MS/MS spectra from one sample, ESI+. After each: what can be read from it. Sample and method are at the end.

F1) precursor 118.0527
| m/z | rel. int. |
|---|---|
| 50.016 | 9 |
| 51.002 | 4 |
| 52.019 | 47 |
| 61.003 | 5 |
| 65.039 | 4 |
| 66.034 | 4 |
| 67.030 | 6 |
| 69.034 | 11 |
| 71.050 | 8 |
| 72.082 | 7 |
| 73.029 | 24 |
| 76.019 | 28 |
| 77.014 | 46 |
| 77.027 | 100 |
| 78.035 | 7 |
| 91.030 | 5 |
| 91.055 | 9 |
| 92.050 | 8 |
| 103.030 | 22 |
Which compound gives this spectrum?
Fragments with one fitting formula: 78.035 C5H4N+, 71.050 C4H7O+, 69.034 C4H5O+, 67.030 C3H3N2+, 52.019 C3H2N+. Retention time: 17.3 min.

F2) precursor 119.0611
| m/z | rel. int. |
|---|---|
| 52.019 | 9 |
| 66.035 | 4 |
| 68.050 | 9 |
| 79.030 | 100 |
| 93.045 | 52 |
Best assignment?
Ion formula probably C7H7N2+. Retention time: 17.3 min.
Peak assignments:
- m/z 52.019 C3H2N+ (loss of C4H5N)
- m/z 79.030 C4H3N2+ (loss of C3H4)
- m/z 93.045 C5H5N2+ (loss of C2H2)

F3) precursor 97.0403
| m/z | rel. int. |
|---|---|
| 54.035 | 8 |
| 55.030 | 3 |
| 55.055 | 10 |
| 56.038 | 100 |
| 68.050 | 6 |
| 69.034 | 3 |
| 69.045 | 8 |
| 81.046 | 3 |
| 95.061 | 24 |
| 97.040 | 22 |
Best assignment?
Ion formula probably C4H5N2O+. Possibly formed in the source. Retention time: 17.3 min.
Peak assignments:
- m/z 54.035 C3H4N+ (loss of HNCO)
- m/z 69.045 C3H5N2+ (loss of CO)
- m/z 97.040 C4H5N2O+ (precursor)

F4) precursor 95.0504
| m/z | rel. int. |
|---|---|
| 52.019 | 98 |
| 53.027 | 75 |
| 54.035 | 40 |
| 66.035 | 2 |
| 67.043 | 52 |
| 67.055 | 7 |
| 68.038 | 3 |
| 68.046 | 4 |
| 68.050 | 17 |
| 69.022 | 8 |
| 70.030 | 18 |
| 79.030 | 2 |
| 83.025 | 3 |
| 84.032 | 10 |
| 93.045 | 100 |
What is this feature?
Fragments with one fitting formula: 67.055 C5H7+, 54.035 C3H4N+, 52.019 C3H2N+. Retention time: 17.3 min.

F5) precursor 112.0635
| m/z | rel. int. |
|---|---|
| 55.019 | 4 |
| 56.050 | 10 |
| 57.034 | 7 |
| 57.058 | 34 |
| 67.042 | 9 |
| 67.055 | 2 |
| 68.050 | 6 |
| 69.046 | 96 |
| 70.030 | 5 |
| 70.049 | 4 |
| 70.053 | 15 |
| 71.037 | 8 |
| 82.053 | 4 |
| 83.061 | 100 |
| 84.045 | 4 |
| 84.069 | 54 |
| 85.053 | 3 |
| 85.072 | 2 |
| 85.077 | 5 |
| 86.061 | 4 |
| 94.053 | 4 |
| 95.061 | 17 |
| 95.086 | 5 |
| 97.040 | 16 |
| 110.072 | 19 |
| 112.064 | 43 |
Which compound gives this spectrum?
Mass differences fit CO to 84.069, C2H2O to 70.053. Fragments with one fitting formula: 97.040 C4H5N2O+, 95.061 C5H7N2+, 83.061 C4H7N2+, 69.046 C3H5N2+, 68.050 C4H6N+, 57.034 C3H5O+, 56.050 C3H6N+. Retention time: 17.3 min.

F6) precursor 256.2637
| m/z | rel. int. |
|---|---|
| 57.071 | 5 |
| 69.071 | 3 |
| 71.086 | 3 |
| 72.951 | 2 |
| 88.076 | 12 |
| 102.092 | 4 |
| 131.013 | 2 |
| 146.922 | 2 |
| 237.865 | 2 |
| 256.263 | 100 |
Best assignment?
[M+H]+ of C16H33NO; a weak lead is 4-Dodecylmorpholine, CCCCCCCCCCCCN1CCOCC1 or something close to it. Likely class: Organonitrogen compounds. Retention time: 17.3 min.
Ranked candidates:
- 4-Dodecylmorpholine, CCCCCCCCCCCCN1CCOCC1 as [M+H]+: 54%
- Lauryldiethanolamine, CCCCCCCCCCCCN(CCO)CCO as [M+H-H2O]+: 13%
- not listed: 33%
Peak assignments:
- m/z 57.071 C4H9+
- m/z 69.071 C5H9+
- m/z 71.086 C5H11+
- m/z 88.076 C4H10NO+
- m/z 102.092 C5H12NO+
- m/z 256.263 C16H34NO+ (precursor)

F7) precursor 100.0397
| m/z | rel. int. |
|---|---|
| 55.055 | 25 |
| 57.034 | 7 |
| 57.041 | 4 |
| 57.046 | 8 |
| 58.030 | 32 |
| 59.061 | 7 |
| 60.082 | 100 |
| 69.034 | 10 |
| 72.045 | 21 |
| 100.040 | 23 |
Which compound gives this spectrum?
Mass differences fit CO to 72.045, C2H2O to 58.030. Fragments with one fitting formula: 72.045 C3H6NO+, 69.034 C4H5O+, 58.030 C2H4NO+, 57.034 C3H5O+. Retention time: 17.3 min.

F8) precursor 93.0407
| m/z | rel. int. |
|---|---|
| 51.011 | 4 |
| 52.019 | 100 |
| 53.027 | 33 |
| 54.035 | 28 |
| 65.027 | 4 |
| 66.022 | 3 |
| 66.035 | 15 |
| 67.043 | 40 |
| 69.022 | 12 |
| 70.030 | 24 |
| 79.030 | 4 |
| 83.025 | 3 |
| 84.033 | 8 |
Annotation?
No annotation. Retention time: 17.3 min.

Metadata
Organism or sample type: Equus caballus
Method: dd-MS2 acquisition
Material: blood plasma
Study: Metabolomics Workbench ST000244 - GNPS - Metabolomic Diagnosis in Horse
Tags: Metabolomics Workbench, ST000244, comparison
Accession: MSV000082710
